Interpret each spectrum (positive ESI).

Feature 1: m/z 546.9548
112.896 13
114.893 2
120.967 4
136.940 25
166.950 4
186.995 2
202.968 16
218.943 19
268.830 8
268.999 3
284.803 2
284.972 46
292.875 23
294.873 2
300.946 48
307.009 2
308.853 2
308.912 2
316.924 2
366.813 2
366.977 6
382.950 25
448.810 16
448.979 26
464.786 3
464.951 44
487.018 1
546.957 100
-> Likely inorganic or metal-containing ion. Observed at 24 s.

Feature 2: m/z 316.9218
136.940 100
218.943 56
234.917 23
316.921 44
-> Probably not a sample metabolite as such: salt cluster ion, C4H9O8PNaK2+. Observed at 26 s.

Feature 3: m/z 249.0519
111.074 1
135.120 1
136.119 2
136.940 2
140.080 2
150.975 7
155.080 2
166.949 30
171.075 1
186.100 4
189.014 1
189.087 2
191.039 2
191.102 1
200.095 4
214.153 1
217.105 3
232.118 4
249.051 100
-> Likely inorganic or metal-containing ion. Observed at 28 s.

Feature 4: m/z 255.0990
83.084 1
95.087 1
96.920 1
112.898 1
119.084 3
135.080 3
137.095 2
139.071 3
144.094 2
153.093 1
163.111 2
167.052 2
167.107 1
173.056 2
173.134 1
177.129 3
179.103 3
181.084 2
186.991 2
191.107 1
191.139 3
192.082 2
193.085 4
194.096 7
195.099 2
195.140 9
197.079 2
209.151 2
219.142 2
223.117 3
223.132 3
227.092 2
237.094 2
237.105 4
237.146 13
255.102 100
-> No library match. Formula: undetermined. Observed at 28 s.

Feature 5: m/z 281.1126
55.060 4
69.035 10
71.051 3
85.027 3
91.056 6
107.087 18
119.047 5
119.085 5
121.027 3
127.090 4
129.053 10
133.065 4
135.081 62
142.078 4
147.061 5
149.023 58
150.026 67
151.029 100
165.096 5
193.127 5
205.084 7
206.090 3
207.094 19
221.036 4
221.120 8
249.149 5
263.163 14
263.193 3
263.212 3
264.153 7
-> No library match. Ranked ion formulas (unconfirmed): C13H17N2O5+ (score 0.41, explains 46%). Observed at 31 s.

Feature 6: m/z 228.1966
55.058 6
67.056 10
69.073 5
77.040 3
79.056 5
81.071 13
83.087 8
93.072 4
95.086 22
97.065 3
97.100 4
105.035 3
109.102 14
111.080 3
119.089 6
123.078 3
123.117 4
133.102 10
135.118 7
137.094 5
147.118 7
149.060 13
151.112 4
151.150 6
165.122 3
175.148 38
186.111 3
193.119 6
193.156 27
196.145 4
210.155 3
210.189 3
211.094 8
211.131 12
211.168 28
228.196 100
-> Ion formula C13H26NO2+; adduct and structure open. This scan alone may not settle the call. Observed at 33 s.

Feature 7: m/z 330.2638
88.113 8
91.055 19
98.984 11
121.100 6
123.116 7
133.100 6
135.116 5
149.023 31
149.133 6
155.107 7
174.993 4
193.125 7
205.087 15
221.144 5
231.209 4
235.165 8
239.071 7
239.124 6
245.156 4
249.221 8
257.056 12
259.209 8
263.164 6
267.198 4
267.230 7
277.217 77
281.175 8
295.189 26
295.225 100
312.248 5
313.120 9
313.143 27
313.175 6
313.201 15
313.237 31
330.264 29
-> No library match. Formula: undetermined. Losses from the precursor: NH3 to 313.237. By mass alone: 155.107 C9H15O2+, 91.055 C7H7+, 88.113 C5H14N+. Often a marker: 91.055 (benzyl or tropylium); isomers are possible. Observed at 36 s.

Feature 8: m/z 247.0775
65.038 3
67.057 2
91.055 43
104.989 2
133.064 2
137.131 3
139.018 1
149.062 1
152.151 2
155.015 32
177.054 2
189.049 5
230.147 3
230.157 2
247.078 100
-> Tentative composition C14H15O2S+. Likely class: Benzene and substituted derivatives. Observed at 38 s.
Annotated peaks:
  65.038 = C5H5+
  91.055 = C7H7+
  133.064 = C9H9O+
  247.078 = C14H15O2S+ (precursor)
Candidates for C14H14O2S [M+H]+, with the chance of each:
  1-methyl-4-(4-methylphenyl)sulfonylbenzene, Cc1ccc(S(=O)(=O)c2ccc(C)cc2)cc1 0.38
  none of these 0.62

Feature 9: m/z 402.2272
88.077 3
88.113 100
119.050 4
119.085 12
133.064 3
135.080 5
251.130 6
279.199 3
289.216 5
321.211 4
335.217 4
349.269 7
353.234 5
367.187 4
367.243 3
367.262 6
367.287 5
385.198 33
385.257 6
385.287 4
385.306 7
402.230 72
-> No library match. Formula: undetermined. By mass alone: 119.085 C9H11+, 88.113 C5H14N+. Observed at 41 s.

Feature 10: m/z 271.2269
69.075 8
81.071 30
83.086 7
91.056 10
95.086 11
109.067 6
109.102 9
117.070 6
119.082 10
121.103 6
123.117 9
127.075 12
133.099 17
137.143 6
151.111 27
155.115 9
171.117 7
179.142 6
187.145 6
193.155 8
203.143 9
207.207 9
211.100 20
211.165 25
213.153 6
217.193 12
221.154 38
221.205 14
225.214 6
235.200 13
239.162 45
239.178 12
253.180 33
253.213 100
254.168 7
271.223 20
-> Tentative composition C16H31O3+. Observed at 43 s.

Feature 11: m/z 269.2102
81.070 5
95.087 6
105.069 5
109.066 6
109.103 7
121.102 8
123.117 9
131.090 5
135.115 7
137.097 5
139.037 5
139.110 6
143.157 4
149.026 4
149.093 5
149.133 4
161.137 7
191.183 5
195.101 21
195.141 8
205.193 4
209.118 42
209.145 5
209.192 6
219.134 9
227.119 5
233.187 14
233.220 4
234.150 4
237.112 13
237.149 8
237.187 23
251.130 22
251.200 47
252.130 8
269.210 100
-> Tentative composition C16H29O3+. Observed at 48 s.

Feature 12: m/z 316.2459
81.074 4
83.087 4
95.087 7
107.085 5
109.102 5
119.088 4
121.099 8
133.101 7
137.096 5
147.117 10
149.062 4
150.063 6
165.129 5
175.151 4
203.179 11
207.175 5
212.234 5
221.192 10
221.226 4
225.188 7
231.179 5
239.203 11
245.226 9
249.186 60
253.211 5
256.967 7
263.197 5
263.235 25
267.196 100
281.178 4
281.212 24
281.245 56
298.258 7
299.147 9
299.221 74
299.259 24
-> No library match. Formula: undetermined. Losses from the precursor: NH3 to 299.221. Observed at 49 s.

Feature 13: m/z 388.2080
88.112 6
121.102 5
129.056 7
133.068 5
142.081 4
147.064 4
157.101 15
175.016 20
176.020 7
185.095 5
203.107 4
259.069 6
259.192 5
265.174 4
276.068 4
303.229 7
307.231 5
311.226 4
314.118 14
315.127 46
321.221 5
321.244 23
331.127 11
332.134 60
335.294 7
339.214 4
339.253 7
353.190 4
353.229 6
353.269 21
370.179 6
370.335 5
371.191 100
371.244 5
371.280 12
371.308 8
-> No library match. Formula: undetermined. By mass alone: 157.101 C12H13+, 88.112 C5H14N+. Observed at 49 s.

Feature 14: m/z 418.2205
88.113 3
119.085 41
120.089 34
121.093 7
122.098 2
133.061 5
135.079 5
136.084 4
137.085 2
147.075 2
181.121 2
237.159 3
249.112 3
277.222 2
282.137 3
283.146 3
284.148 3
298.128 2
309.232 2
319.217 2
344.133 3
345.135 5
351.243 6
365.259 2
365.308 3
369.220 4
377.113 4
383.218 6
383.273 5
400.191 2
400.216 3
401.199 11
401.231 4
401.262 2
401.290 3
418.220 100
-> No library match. Formula: undetermined. By mass alone: 119.085 C9H11+, 88.113 C5H14N+. Observed at 50 s.

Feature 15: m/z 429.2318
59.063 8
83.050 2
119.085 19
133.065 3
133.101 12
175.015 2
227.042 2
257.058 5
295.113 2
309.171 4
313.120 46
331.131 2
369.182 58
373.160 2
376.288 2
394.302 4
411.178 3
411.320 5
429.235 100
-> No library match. Formula: undetermined. By mass alone: 133.101 C10H13+, 119.085 C9H11+. Observed at 50 s.

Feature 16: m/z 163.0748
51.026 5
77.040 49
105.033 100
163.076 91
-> Tentative composition C10H11O2+. This spectrum alone may not be enough to confirm it. Observed at 56 s.
Annotated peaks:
  105.033 = C7H5O+ (C3H6O lost)
  163.076 = C10H11O2+ (precursor)
Candidates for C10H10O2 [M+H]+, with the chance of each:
  Allyl benzoate, C=CCOC(=O)c1ccccc1 0.20
  Benzoylacetone, CC(=O)CC(=O)c1ccccc1 0.04
  cyclopropyl benzoate, O=C(OC1CC1)c1ccccc1 0.03
  none of these 0.73

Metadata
Study design: Huh-7 (HuH-7 Lok) hepatoma cells with stable overexpression or shRNA knockdown of NAFLD-associated genes (GCKR, PPP1R3B, TM6SF2) were lipid-starved and loaded with oleic acid. Untargeted lipidomics compares each modified line with its vector or non-targeting control.
Method: positive mode QTOF lipidomics
Run type: pooled QC
Title: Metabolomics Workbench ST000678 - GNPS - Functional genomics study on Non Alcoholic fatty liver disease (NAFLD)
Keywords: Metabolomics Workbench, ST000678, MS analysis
